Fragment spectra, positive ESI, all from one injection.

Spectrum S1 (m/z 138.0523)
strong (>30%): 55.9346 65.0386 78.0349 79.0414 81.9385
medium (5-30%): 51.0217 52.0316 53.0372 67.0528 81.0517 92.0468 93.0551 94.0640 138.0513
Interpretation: Neutral losses: CH2O2 to 92.0468. Eluted at 0.1 min.

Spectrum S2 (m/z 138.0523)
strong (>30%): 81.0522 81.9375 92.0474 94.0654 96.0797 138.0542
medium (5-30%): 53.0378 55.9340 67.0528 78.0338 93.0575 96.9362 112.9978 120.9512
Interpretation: Neutral losses: CH2O2 to 92.0474. Eluted at 0.1 min.

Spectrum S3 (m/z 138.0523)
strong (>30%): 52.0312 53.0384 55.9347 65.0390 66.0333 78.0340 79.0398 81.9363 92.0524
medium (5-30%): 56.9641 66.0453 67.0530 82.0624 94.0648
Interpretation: No confident match or formula. Eluted at 0.1 min.

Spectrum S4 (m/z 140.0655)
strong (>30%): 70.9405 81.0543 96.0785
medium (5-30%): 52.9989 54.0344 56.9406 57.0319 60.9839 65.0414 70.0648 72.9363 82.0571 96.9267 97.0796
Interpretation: Fragments with one fitting formula: 57.0319 C3H5O+. Eluted at 0.1 min.

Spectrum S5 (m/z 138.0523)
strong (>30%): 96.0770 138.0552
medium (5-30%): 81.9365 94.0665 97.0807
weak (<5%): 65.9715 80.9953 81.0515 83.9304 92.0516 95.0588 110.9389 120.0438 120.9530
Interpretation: Ion formula probably C7H8NO2+. Eluted at 0.2 min.

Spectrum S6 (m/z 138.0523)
strong (>30%): 81.9369 92.0494 [C6H6N+ (loss of CH2O2)] 94.0664 [C6H8N+ (loss of CO2)] 96.0780 138.0546 [precursor]
medium (5-30%): 55.9353 65.0384 [C5H5+ (loss of C2H3NO2)] 67.0178 [C4H3O+ (loss of C3H5NO)] 67.0537 [C5H7+ (loss of C2HNO2)] 78.0341 [C5H4N+ (loss of C2H4O2)] 79.0397 80.9937 95.0682 96.9368
Interpretation: Ion formula C7H8NO2+; adduct and structure open. (p = 0.92). Eluted at 0.2 min.

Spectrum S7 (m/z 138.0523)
strong (>30%): 53.0387 [C4H5+ (loss of CH4NNaO2)] 54.0336 [C3H4N+ (loss of C2H5NaO2)] 55.9340 56.0482 [C3H6N+ (loss of C2H3NaO2)] 65.0378 [C5H5+ (loss of H4NNaO2)] 66.0352 [C4H4N+ (loss of CH5NaO2)] 66.0447 67.0520 78.0343 [C5H4N+ (loss of H5NaO2)] 81.9377 92.0508 93.0566
medium (5-30%): 51.0231 [C4H3+ (loss of CH6NNaO2)] 94.0657
Interpretation: Ion formula probably C5H9NNaO2+. A better scan would help confirm this. (p = 0.69). Eluted at 0.2 min.

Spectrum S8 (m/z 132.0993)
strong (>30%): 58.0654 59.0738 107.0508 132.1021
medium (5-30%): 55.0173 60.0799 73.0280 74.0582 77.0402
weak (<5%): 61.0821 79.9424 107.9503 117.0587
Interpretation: Fragments with one fitting formula: 74.0582 C3H8NO+, 60.0799 C3H10N+, 58.0654 C3H8N+. Eluted at 0.2 min.

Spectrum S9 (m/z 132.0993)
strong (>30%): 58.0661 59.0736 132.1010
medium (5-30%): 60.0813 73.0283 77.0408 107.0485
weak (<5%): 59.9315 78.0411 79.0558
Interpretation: Fragments with one fitting formula: 60.0813 C3H10N+. Eluted at 0.2 min.

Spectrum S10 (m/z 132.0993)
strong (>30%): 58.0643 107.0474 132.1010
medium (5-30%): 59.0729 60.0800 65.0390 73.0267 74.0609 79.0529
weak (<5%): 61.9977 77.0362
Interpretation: Neutral losses: C3H9N to 73.0267. Fragments with one fitting formula: 73.0267 C3H5O2+, 60.0800 C3H10N+, 58.0643 C3H8N+. Eluted at 0.3 min.

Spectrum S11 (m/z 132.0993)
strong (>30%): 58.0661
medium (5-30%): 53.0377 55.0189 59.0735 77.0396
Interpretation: Unassigned. Eluted at 0.3 min.

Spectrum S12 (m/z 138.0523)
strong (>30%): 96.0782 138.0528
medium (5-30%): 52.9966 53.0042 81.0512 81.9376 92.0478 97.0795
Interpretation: Ion formula probably C7H8NO2+. Much of the strong signal is not assigned to this ion. Eluted at 0.3 min.

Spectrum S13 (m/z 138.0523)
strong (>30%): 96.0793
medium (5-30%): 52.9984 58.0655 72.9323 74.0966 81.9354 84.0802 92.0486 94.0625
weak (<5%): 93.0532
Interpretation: Ion formula probably C5H9NNaO2+. A better scan would help confirm this. Much of the strong signal is not assigned to this ion. Eluted at 0.3 min.

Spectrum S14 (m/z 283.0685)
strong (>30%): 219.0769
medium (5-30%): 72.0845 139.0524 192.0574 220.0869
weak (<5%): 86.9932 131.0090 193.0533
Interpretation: Candidate ion formulas, none certain: C15H11N2O4+ (71% of fragment height). Eluted at 0.4 min.

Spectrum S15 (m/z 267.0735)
strong (>30%): 176.0568 203.0789 [C9H12N2NaO2+ (loss of CH4OS)] 204.0819
medium (5-30%): 110.0407 118.9713 177.0646 222.0738 252.0507
weak (<5%): 136.0626 224.0712 258.0267
Interpretation: Ion formula probably C10H16N2NaO3S+. A better scan would help confirm this. (p = 0.62). Eluted at 0.4 min.
Chance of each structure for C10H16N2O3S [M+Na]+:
- 0.22 Cyclo(L-Pro-OMet), C[S+]([O-])CCC1NC(=O)C2CCCN2C1=O
- 0.78 not listed

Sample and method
Species: Antarctic bacteria
Instrument: Agilent QTOF
Study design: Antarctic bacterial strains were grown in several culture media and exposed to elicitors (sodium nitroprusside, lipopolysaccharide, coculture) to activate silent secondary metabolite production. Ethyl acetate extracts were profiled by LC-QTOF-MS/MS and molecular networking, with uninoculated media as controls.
Sample metadata: medium: CGA; treatment: sodium nitroprusside (SNP)
Dataset: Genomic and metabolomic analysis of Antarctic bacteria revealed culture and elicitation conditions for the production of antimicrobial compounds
Keywords: Metabolome, Antarctic, Bacteria
